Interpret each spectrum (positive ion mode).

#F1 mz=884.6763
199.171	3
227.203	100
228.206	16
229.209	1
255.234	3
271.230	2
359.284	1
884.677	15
Ion formula probably C46H94NO14+. A better scan would help confirm this. RT 10.3 min.
Candidates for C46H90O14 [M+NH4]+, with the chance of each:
- CCCCCCCCCCCC(=O)OCCOCCOCCOCCOCCOCCOCCOCCOCCOCCOCCOC(=O)CCCCCCCCCCC 0.21
- CCCCCCCCCCCCCC(=O)OCCOCCOCCOCCOCCOCCOCCOCCOCCOCCOCCOC(=O)CCCCCCCCC (in silico) 0.04
- other 0.75
Annotated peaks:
- 227.203 C14H27O2+
- 884.677 C46H94NO14+ (precursor)

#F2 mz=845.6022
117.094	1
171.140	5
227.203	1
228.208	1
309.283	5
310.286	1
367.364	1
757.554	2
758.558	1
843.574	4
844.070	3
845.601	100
Ion formula probably C44H86NaO13+. Another ion of the same compound would help confirm this. RT 10.5 min.
Annotated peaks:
- 171.140 C10H19O2+
- 227.203 C14H27O2+
- 309.283 C20H37O2+
- 845.601 C44H86NaO13+ (precursor)

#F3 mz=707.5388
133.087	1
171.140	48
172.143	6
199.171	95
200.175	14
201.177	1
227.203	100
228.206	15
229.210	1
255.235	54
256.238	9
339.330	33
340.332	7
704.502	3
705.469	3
Ion formula probably C38H75O11+. RT 10.1 min.
Candidates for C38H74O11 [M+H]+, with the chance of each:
- CCCCCCCCCCCCCC(=O)OCCOCCOCCOCCOCCOCCOCCOCCOC(=O)CCCCCCC (in silico) 0.14
- other 0.86
Annotated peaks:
- 171.140 C10H19O2+
- 199.171 C12H23O2+
- 227.203 C14H27O2+
- 255.235 C16H31O2+
- 339.330 C22H43O2+

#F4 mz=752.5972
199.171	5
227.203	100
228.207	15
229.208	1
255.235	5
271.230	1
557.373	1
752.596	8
Likely CCCCCCCCCCCC(=O)OCCOCCOCCOCCOCCOCCOCCOCCOC(=O)CCCCCCCCCCC or a close isomer (C40H78O11, [M+NH4]+). RT 10.5 min.
Candidates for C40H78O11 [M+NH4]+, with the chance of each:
- CCCCCCCCCCCC(=O)OCCOCCOCCOCCOCCOCCOCCOCCOC(=O)CCCCCCCCCCC 0.79
- other 0.21
Annotated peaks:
- 199.171 C12H23O2+
- 227.203 C14H27O2+
- 255.235 C16H31O2+
- 752.596 C40H82NO11+ (precursor)

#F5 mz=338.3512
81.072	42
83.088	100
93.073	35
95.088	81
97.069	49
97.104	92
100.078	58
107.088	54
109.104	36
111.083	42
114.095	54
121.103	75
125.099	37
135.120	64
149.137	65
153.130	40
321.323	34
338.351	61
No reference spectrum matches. Formula: undetermined. Precursor loses NH3 to 321.323. Small ions: 81.072 C6H9+. RT 9.8 min.

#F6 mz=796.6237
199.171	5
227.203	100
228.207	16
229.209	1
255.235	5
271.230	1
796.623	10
Tentatively CCCCCCCCCCCC(=O)OCCOCCOCCOCCOCCOCCOCCOCCOCCOC(=O)CCCCCCCCCCC or a related isomer (C42H82O12, [M+NH4]+). RT 10.4 min.
Candidates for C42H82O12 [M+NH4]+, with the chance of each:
- CCCCCCCCCCCC(=O)OCCOCCOCCOCCOCCOCCOCCOCCOCCOC(=O)CCCCCCCCCCC 0.59
- CCCCCCCCCCCCCC(=O)OCCOCCOCCOCCOCCOCCOCCOCCOCCOC(=O)CCCCCCCCC (in silico) 0.03
- other 0.38
Annotated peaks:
- 199.171 C12H23O2+
- 227.203 C14H27O2+
- 255.235 C16H31O2+
- 796.623 C42H86NO12+ (precursor)

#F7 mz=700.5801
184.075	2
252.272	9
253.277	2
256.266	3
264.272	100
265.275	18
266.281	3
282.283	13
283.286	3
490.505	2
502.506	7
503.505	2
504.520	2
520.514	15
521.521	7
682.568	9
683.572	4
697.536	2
Tentatively the lipid HexCer 34:1;O2 (C40H77NO8, [M+H]+). RT 10.5 min.
Annotated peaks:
- 264.272 C18H34N+
- 282.283 C18H36NO+
- 520.514 C34H66NO2+
- 682.568 C40H76NO7+

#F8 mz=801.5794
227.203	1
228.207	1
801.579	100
C42H82NaO12+; most likely C42H82O12 as [M+Na]+. No structure assigned. Another ion of the same compound would help confirm this. RT 10.4 min.
Annotated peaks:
- 227.203 C14H27O2+
- 801.579 C42H82NaO12+ (precursor)

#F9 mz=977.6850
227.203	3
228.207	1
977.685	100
C50H98NaO16+; most likely C50H98O16 as [M+Na]+. No structure assigned. Another ion of the same compound would help confirm this. RT 10.2 min.
Annotated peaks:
- 227.203 C14H27O2+
- 977.685 C50H98NaO16+ (precursor)

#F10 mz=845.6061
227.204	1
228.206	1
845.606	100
Ion formula probably C44H86NaO13+. Another ion of the same compound would help confirm this. RT 10.4 min.
Annotated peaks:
- 227.204 C14H27O2+
- 845.606 C44H86NaO13+ (precursor)

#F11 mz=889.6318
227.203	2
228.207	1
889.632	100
C46H90NaO14+; most likely C46H90O14 as [M+Na]+. No structure assigned. Another ion of the same compound would help confirm this. RT 10.3 min.
Annotated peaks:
- 227.203 C14H27O2+
- 889.632 C46H90NaO14+ (precursor)

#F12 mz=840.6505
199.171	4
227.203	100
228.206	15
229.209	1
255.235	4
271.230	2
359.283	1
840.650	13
Likely CCCCCCCCCCCC(=O)OCCOCCOCCOCCOCCOCCOCCOCCOCCOCCOC(=O)CCCCCCCCCCC or a close isomer (C44H86O13, [M+NH4]+). RT 10.4 min.
Candidates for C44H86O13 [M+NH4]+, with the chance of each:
- CCCCCCCCCCCC(=O)OCCOCCOCCOCCOCCOCCOCCOCCOCCOCCOC(=O)CCCCCCCCCCC 0.79
- other 0.21
Annotated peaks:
- 199.171 C12H23O2+
- 227.203 C14H27O2+
- 255.235 C16H31O2+
- 840.650 C44H90NO13+ (precursor)

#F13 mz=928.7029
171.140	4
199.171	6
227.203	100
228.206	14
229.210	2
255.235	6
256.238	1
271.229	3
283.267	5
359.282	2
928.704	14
Ion formula probably C48H98NO15+. A better scan would help confirm this. RT 10.4 min.
Candidates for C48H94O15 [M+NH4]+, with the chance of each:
- CCCCCCCCCCCC(=O)OCCOCCOCCOCCOCCOCCOCCOCCOCCOCCOCCOCCOC(=O)CCCCCCCCCCC 0.26
- other 0.74
Annotated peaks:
- 199.171 C12H23O2+
- 227.203 C14H27O2+
- 255.235 C16H31O2+
- 928.704 C48H98NO15+ (precursor)

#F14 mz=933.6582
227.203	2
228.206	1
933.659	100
Ion formula probably C48H94NaO15+. Another ion of the same compound would help confirm this. RT 10.3 min.
Annotated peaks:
- 227.203 C14H27O2+
- 933.659 C48H94NaO15+ (precursor)

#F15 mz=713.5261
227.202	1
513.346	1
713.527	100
C38H74NaO10+; most likely C38H74O10 as [M+Na]+. No structure assigned. Class: Glycerolipids. Another ion of the same compound would help confirm this. RT 10.5 min.
Annotated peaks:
- 227.202 C14H27O2+
- 513.346 C26H50NaO8+
- 713.527 C38H74NaO10+ (precursor)

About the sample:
Source: Homo sapiens
MS platform: maXis
Study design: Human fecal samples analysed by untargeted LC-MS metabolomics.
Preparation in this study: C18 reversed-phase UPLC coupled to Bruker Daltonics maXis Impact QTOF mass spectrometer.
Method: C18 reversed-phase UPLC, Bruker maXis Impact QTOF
Material: feces
Study: ONR - Human- QTOF
Keywords: human, fecal
Repository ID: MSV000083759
